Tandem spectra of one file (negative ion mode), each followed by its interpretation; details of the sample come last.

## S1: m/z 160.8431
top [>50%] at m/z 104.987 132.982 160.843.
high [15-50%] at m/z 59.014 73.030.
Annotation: Likely inorganic or metal-containing ion. The spectrum may be mixed. tR 15.0 min. CE 53.

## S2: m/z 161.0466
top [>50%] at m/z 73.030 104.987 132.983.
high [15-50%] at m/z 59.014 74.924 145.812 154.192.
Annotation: Tentative composition C7H5N4O-. Another ion of the same compound would help confirm this. Much of the strong signal is not assigned to this ion. The spectrum may be mixed. tR 15.3 min. CE 53.

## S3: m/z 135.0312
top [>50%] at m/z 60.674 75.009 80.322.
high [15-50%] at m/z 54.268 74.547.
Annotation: Tentative composition C5H3N4O-. This scan alone may not settle the call. The spectrum may be mixed. tR 15.2 min. CE 53.

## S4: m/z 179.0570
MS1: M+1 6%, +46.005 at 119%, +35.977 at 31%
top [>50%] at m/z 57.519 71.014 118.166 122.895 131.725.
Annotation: Tentative composition C7H7N4O2-. This scan alone may not settle the call. Much of the strong signal is not assigned to this ion. tR 15.4 min. CE 53.

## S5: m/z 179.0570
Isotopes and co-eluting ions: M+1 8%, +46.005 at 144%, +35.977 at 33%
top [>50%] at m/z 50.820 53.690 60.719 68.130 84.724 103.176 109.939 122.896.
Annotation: Tentative composition C7H7N4O2-. This scan alone may not settle the call. Much of the strong signal is not assigned to this ion. tR 15.0 min. CE 53.

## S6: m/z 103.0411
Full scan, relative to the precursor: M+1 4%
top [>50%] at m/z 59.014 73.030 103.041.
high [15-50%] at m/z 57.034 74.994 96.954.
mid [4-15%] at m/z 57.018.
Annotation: Not annotated. tR 15.0 min. CE 53.

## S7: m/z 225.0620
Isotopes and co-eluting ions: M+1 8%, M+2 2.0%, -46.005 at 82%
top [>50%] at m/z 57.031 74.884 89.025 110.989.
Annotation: Tentative composition C8H9N4O4-. Another ion of the same compound would help confirm this. Much of the strong signal is not assigned to this ion. tR 15.3 min. CE 53.

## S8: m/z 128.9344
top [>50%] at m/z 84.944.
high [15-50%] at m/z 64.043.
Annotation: Likely inorganic or metal-containing ion. This scan alone may not settle the call. The spectrum may be mixed. tR 15.1 min. CE 53.

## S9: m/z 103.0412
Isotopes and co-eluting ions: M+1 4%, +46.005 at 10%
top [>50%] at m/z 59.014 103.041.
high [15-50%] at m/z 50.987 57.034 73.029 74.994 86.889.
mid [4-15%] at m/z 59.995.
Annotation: No confident match or formula. tR 15.4 min. CE 53.

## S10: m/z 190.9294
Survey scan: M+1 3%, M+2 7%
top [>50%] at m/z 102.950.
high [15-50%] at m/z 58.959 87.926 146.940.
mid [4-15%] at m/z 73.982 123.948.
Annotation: Likely inorganic or metal-containing ion. tR 15.2 min. CE 53.

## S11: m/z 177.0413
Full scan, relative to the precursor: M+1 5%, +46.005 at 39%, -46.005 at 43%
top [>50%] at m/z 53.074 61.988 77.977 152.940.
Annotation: Tentative composition C7H5N4O2-. Much of the strong signal is not assigned to this ion. tR 15.0 min. CE 53.

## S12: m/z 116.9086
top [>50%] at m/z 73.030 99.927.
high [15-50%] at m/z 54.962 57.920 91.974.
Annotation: Likely inorganic or metal-containing ion. The spectrum may be mixed. tR 15.1 min. CE 53.

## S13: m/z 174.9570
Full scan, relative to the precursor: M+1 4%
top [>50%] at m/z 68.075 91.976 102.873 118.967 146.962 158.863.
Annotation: Likely inorganic or metal-containing ion. tR 15.1 min. CE 53.

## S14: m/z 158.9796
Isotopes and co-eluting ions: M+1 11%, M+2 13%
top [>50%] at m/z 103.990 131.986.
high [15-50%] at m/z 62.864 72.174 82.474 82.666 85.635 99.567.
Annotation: Likely inorganic or metal-containing ion. This scan alone may not settle the call. tR 14.9 min. CE 53.

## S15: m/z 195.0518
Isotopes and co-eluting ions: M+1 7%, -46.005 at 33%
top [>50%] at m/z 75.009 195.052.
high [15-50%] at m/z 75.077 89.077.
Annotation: Tentative composition C7H7N4O3-. tR 15.2 min. CE 53.

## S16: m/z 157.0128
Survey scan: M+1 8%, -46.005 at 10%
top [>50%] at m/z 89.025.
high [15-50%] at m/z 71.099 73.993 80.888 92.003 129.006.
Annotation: Tentative composition C5H2N4NaO-. Another ion of the same compound would help confirm this. Much of the strong signal is not assigned to this ion. tR 15.0 min. CE 53.

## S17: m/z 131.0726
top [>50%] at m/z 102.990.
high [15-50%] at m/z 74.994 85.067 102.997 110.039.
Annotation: Losses from the precursor: CH2O2 to 85.067. The spectrum may be mixed. tR 15.2 min. CE 53.

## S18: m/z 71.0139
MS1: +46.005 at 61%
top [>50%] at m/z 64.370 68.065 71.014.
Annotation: Tentative composition C3H3O2-. Another ion of the same compound would help confirm this. Much of the strong signal is not assigned to this ion. tR 15.2 min. CE 53.

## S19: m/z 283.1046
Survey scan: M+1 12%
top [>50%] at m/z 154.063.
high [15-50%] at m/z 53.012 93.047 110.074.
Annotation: Tentative composition C11H15N4O5-. tR 15.3 min. CE 53.
Ranked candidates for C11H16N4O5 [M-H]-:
  gamma-Glu-His, NC(CCC(=O)NC(Cc1cnc[nH]1)C(=O)O)C(=O)O (0.19)
  something else (0.81)
Annotated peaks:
  154.063: C6H8N3O2-
  110.074: C5H8N3-
  93.047: C5H5N2-

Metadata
Sample origin: Rattus norvegicus
MS platform: Thermo Q Exactive Orbitrap
Health: control (group housed)
Material: serum
Treatment: fluoxetine
Time: 3 weeks treatment
Dose: 15 mg/kg/day
Sample metadata: chromatography: HILIC; SeQuant ZIC-HILIC (150 x 2.1mm,5um)
Study: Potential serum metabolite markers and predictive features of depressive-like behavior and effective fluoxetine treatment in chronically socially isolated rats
